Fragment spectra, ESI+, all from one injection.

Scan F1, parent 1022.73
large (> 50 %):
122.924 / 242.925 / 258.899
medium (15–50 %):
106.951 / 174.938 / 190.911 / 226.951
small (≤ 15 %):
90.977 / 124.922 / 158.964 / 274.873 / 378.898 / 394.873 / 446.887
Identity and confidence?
Reads as salt cluster ion (C12H4O14Cl2F18Na7K2+). Elutes at 3.8 min.

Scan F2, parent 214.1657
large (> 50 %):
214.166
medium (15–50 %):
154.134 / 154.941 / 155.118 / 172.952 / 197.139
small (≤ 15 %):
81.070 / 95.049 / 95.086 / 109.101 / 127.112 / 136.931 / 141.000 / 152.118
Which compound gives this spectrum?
By mass alone: 155.118 C8H15N2O+, 154.134 C8H16N3+, 152.118 C8H14N3+. No formula scored well. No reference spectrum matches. Elutes at 3.4 min.

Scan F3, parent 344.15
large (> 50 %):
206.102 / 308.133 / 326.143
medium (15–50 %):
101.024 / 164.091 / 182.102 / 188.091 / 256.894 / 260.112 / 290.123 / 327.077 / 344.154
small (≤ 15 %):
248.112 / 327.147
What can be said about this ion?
By mass alone: 164.091 C6H14NO4+, 101.024 C4H5O3+. No formula scored well. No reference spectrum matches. Elutes at 3.3 min.

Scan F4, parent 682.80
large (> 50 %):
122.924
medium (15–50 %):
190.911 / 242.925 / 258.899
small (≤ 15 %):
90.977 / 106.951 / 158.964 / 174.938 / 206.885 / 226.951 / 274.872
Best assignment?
Likely inorganic or metal-containing ion. Elutes at 3.7 min.

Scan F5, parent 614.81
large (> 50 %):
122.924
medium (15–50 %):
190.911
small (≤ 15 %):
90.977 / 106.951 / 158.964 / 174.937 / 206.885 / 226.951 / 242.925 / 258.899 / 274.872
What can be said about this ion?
Likely inorganic or metal-containing ion. Elutes at 3.8 min.

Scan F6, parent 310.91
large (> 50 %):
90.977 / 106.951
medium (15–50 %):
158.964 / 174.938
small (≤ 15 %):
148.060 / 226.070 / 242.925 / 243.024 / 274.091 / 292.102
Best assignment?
Likely inorganic or metal-containing ion. Elutes at 3.7 min.

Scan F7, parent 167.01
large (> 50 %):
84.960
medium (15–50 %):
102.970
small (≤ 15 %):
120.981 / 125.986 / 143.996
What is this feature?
Reads as calcium adduct ion (CaC3H8N2O2Na+). Elutes at 3.1 min.

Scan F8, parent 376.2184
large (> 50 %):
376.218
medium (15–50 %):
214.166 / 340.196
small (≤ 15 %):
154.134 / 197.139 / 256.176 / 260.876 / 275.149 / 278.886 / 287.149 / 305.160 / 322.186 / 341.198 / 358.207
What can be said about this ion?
By mass alone: 154.134 C8H16N3+. No formula scored well. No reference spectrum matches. Elutes at 3.4 min.

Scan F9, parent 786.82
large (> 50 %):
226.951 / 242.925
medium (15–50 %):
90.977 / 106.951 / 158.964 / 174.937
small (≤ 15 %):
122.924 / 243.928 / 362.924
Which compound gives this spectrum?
Reads as salt cluster ion (C11H7O18F6Na9K+). Elutes at 3.5 min.

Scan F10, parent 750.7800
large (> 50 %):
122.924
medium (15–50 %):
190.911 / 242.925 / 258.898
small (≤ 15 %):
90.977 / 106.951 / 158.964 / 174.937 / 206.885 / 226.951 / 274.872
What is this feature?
Reads as salt cluster ion (C8H12O18Cl2Na9K2+). Elutes at 3.7 min.

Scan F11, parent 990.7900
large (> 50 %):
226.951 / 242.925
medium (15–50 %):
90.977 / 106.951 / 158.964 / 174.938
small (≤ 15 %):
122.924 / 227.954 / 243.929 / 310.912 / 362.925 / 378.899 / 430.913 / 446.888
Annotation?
Reads as salt cluster ion (C14H14O28Na14K+). Elutes at 3.6 min.

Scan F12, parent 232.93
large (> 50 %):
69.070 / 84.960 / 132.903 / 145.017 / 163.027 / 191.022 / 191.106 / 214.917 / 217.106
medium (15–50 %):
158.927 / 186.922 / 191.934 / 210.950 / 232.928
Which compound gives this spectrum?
No formula scored well. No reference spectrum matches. Elutes at 3.1 min.

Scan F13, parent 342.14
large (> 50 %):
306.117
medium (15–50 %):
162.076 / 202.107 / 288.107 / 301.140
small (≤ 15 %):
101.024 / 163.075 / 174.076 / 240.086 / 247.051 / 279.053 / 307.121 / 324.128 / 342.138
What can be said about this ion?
By mass alone: 174.076 C7H12NO4+, 162.076 C6H12NO4+, 101.024 C4H5O3+. No formula scored well. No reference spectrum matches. Elutes at 3.4 min.

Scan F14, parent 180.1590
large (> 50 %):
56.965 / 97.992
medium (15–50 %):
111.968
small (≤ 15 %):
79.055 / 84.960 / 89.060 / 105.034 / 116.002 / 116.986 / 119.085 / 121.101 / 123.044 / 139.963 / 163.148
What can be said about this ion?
No formula scored well. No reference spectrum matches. Elutes at 3.3 min.

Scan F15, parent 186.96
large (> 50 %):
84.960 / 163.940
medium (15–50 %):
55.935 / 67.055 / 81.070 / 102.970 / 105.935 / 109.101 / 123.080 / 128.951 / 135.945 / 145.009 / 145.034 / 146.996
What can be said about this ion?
Likely inorganic or metal-containing ion. A better scan would help confirm this. Elutes at 3.3 min.

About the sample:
Organism or sample type: Aspergillus wentii
Acquired on: Q Exactive
Dataset: FAC-MS A terreus
